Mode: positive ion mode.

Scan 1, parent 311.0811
92.050	21	C6H6N+ from *c1ccc(N)cc1
93.055	2
108.045	42	C6H6NO+
109.047	3
127.050	4
141.053	4
154.061	11	C6H8N3O2+ from *Nc1cc(OC)nc(OC)n1
155.068	7
156.011	39	C6H6NO2S+ from *S(=O)(=O)c1ccc(N)cc1
156.077	100	C6H10N3O2+ from *Nc1cc(OC)nc(OC)n1
157.014	2
157.049	2
157.080	7
173.058	9
218.023	9	C6H8N3O4S+ from *S(=O)(=O)Nc1cc(OC)nc(OC)n1
230.080	5
245.103	12	C12H13N4O2+
311.080	15	C12H15N4O4S+ (precursor)
Interpretation: [M+H]+ of C12H14N4O4S, probably Sulfadimethoxine, COc1cc(NS(=O)(=O)c2ccc(N)cc2)nc(OC)n1. Class: Benzene and substituted derivatives. RT = 4.6 min.
Possible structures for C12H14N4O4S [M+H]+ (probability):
  Sulfadimethoxine, COc1cc(NS(=O)(=O)c2ccc(N)cc2)nc(OC)n1: 0.79
  sulphamoprine, COc1cc(OC)nc(NS(=O)(=O)c2ccc(N)cc2)n1: 0.09
  Sulfadoxine, COc1ncnc(NS(=O)(=O)c2ccc(N)cc2)c1OC: 0.05
  something else: 0.07

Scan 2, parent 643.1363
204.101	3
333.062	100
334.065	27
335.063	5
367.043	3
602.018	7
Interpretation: Tentative composition C24H28N8NaO8S2+. RT = 4.6 min

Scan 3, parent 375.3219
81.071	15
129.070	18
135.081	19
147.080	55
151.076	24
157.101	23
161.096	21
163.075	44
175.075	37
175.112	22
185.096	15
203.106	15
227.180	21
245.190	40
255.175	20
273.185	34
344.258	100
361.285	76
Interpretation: By mass alone: 157.101 C12H13+, 151.076 C9H11O2+, 135.081 C9H11O+, 129.070 C10H9+. No formula scored well. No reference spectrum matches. RT = 5.5 min

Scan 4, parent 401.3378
72.082	26	C4H10N+
81.071	13	C6H9+
95.086	16	C7H11+
109.102	9	C8H13+
155.106	14
242.175	20	C13H24NO3+
249.220	12
259.198	8
267.233	13	C17H31O2+
320.294	8	C21H38NO+
348.288	38
349.294	9
365.317	37	C22H41N2O2+
366.301	100	C22H40NO3+
367.308	20
383.328	53	C22H43N2O3+
384.314	37
401.337	62	C22H45N2O4+ (precursor)
Interpretation: C22H45N2O4+; most likely C22H44N2O4 as [M+H]+. No structure assigned. RT = 5.1 min

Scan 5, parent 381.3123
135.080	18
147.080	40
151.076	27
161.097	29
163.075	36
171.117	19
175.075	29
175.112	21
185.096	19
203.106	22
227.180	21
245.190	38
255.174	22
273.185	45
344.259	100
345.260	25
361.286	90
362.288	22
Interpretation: By mass alone: 171.117 C13H15+. Candidate ion formulas, none certain: C22H41N2O3+ (43% of fragment height). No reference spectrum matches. RT = 5.4 min

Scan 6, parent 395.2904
123.116	27	C9H15+
135.079	21
147.080	47	C10H11O+
151.075	46	C9H11O2+
157.103	22
161.096	22	C11H13O+
163.076	47	C10H11O2+
175.076	39	C11H11O2+
175.112	25	C12H15O+
203.106	27	C13H15O2+
227.179	30
245.190	57	C17H25O+
255.174	47
273.184	47
330.243	75	C21H32NO2+
359.270	100	C22H35N2O2+
360.257	40
377.279	47
Interpretation: C22H39N2O4+; most likely C22H38N2O4 as [M+H]+. No structure assigned. This scan alone may not settle the call. RT = 5.4 min

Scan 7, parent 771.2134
175.041	10
207.065	100	C11H11O4+
208.069	14
283.064	6
337.070	9
349.070	5
367.082	9	C20H15O7+
369.117	8	C17H21O9+
379.080	5
391.083	9	C22H15O7+
585.136	5
615.146	6
651.178	8
652.171	4
681.189	4
705.179	12
706.183	5
735.192	7	C37H35O16+
Interpretation: Ion formula C37H39O18+; adduct and structure open. This scan alone may not settle the call. RT = 4.1 min

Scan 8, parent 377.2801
107.085	25	C8H11+
121.101	38	C9H13+
135.080	31	C9H11O+
147.080	35	C10H11O+
159.080	23	C11H11O+
173.095	31
175.112	24	C12H15O+
187.112	36	C13H15O+
189.092	24	C12H13O2+
197.094	21
201.093	39
215.106	23
225.163	38
229.124	25
243.176	44
342.243	91	C22H32NO2+
343.244	24
359.269	100	C22H35N2O2+
Interpretation: C22H37N2O3+; most likely C22H36N2O3 as [M+H]+. No structure assigned. RT = 5.2 min

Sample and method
Source given for the study: food metagenome
Instrument: maXis
Preparation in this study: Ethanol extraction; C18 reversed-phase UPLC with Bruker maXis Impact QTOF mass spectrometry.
Study design: Untargeted metabolomics of food samples from a human diet study, extracted with ethanol and analysed by LC-MS on a QTOF instrument.
Run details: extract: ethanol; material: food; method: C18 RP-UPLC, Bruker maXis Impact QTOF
Dataset: ONR - Human Diet - QTOF
MassIVE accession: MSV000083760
